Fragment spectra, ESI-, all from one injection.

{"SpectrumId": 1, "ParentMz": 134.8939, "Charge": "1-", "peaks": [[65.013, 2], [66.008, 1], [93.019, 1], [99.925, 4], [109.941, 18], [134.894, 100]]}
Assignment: Likely inorganic or metal-containing ion. RT = 798 s Collision energy 30.

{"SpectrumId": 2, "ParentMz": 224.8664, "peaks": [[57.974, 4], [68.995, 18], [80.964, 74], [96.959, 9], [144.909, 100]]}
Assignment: Likely inorganic or metal-containing ion. RT = 798 s Collision energy 30.

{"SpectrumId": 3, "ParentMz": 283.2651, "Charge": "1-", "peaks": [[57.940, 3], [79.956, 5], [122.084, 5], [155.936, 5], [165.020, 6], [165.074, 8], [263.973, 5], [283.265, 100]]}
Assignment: Ion formula C18H35O2-; adduct and structure open. This scan alone may not settle the call. RT = 799 s Collision energy 30.

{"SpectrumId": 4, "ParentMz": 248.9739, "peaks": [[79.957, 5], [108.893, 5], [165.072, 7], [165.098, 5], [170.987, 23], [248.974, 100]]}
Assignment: Likely inorganic or metal-containing ion. RT = 800 s Collision energy 30.

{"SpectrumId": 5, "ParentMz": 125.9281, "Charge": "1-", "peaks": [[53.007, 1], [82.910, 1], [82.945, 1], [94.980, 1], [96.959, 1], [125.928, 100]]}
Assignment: Likely inorganic or metal-containing ion. RT = 800 s Collision energy 30.

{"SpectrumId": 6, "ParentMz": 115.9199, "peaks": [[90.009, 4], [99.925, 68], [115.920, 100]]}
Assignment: Likely inorganic or metal-containing ion. RT = 800 s Collision energy 30.

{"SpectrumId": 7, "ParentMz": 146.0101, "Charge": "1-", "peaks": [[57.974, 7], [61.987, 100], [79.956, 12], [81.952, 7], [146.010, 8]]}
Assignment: Likely inorganic or metal-containing ion. RT = 801 s Collision energy 30.

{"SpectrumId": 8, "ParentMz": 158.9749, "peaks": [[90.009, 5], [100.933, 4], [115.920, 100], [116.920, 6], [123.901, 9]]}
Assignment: Likely inorganic or metal-containing ion. The spectrum may be mixed. RT = 801 s Collision energy 30.

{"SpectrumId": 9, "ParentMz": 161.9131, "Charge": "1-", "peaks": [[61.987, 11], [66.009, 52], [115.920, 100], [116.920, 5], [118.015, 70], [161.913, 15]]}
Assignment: Likely inorganic or metal-containing ion. RT = 802 s Collision energy 30.

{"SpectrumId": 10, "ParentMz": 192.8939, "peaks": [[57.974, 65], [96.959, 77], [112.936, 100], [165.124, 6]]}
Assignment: Likely inorganic or metal-containing ion. RT = 802 s Collision energy 30.

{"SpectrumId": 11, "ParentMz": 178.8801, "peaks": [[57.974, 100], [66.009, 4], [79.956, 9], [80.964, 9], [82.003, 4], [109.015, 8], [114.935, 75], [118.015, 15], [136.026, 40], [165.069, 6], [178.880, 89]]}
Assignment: Likely inorganic or metal-containing ion. RT = 802 s Collision energy 30.

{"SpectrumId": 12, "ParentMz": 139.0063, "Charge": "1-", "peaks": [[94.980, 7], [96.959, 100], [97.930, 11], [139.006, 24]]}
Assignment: Ion C3H7O4S-, likely [M-H]- of C3H8O4S; structure open. RT = 803 s Collision energy 30.

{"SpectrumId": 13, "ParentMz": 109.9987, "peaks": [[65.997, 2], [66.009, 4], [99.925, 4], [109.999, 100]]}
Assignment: Likely inorganic or metal-containing ion. This scan alone may not settle the call. RT = 803 s Collision energy 30.

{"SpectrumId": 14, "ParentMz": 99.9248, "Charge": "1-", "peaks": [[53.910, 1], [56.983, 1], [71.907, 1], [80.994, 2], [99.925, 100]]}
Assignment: Likely inorganic or metal-containing ion. RT = 803 s Collision energy 30.

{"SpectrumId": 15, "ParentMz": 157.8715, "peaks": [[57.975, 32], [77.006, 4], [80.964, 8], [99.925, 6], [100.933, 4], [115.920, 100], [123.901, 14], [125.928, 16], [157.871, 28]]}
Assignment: Likely inorganic or metal-containing ion. The spectrum may be mixed. RT = 803 s Collision energy 30.

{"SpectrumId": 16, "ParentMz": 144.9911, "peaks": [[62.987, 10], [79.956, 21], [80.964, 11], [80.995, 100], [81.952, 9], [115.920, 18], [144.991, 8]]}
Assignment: Likely inorganic or metal-containing ion. RT = 804 s Collision energy 30.

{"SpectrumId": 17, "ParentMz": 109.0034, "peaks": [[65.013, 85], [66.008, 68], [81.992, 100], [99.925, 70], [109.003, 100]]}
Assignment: Likely inorganic or metal-containing ion. This scan alone may not settle the call. RT = 804 s Collision energy 30.

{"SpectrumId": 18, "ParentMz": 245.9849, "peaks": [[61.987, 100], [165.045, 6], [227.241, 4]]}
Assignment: Likely inorganic or metal-containing ion. RT = 804 s Collision energy 30.

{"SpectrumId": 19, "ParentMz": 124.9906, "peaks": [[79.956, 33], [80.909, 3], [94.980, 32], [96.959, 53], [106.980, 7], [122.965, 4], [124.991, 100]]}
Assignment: Likely inorganic or metal-containing ion. RT = 805 s Collision energy 30.

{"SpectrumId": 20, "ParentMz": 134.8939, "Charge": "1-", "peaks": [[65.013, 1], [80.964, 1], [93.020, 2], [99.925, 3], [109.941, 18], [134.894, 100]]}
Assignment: Likely inorganic or metal-containing ion. RT = 805 s Collision energy 30.

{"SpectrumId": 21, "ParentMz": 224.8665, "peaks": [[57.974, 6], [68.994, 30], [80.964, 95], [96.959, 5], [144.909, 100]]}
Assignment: Likely inorganic or metal-containing ion. RT = 805 s Collision energy 30.

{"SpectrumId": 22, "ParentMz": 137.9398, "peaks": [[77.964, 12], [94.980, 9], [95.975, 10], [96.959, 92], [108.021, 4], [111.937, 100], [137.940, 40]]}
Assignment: Likely inorganic or metal-containing ion. The spectrum may be mixed. RT = 805 s Collision energy 30.

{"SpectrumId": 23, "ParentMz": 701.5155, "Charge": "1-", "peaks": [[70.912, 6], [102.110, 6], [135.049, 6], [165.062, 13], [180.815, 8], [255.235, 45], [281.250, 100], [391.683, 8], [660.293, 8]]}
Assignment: Best ion formula, uncertain: C39H74O8P-. This scan alone may not settle the call. RT = 806 s Collision energy 30.
Peak assignments: 255.235 C16H31O2-; 281.250 C18H33O2-
Ranked candidates for C39H75O8P [M-H]-: 1-palmitoyl-2-oleoyl-glycero-3-phosphoethanol, CCCCCCCCC=CCCCCCCCC(=O)OC(COC(=O)CCCCCCCCCCCCCCC)COP(=O)(O)OCC (23%); CCCCCCCCC=CCCCCCCCC(=O)OCC(COP(=O)(O)OCC)OC(=O)CCCCCCCCCCCCCCC (11%); CCCCCC=CCCCCCCCCCCC(=O)OC(COC(=O)CCCCCCCCCCCCCCC)COP(=O)(O)OCC (8%); not listed (58%)

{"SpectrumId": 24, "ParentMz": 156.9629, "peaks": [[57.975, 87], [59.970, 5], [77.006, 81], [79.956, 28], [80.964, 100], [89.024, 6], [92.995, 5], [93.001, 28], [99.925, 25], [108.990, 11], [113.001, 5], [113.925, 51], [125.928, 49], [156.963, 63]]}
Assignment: Likely inorganic or metal-containing ion. RT = 807 s Collision energy 30.

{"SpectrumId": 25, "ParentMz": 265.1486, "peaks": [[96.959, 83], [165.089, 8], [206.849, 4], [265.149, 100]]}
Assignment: Ion formula C12H25O4S-; adduct and structure open. This scan alone may not settle the call. RT = 807 s Collision energy 30.

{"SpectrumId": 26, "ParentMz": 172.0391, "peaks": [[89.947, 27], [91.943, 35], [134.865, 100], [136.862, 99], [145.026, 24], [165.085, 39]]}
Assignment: Likely inorganic or metal-containing ion. This scan alone may not settle the call. RT = 807 s Collision energy 30.

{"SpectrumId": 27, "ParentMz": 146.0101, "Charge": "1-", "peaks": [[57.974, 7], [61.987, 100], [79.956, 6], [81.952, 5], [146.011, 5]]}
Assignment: Likely inorganic or metal-containing ion. RT = 808 s Collision energy 30.

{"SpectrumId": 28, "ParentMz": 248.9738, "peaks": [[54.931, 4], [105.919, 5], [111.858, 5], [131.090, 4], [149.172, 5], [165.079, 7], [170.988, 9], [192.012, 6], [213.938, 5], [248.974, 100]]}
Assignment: Likely inorganic or metal-containing ion. This scan alone may not settle the call. RT = 808 s Collision energy 30.

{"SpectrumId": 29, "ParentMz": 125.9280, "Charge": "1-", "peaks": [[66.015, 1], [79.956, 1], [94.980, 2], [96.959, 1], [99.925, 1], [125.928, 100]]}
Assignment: Likely inorganic or metal-containing ion. This scan alone may not settle the call. RT = 808 s Collision energy 30.

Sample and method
Mass spectrometer: Thermo Q Exactive Orbitrap
Sample: run type: pooled QC; method: negative mode, reversed phase; chromatography: Reversed phase; Acquity UPLC HSS T3 (150 x 2.1mm,1.8um); material: Cultured cells
Project: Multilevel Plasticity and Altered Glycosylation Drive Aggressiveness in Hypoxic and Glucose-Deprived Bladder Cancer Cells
